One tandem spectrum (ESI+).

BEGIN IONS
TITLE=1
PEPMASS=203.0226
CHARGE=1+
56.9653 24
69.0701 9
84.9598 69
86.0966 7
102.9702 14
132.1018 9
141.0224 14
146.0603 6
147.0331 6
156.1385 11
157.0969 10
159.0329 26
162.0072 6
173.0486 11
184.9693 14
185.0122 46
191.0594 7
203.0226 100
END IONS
Reads as calcium adduct ion (CaC6H11O5+). Retention 40 s.

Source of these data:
Organism or sample type: Homo sapiens
Mass spectrometer: Q Exactive
Study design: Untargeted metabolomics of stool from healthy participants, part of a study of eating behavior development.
Sample metadata: clinical group: healthy; method: C18 RP-UHPLC, Q Exactive, positive mode; extract: ethanol-water (9:1); material: stool
Study: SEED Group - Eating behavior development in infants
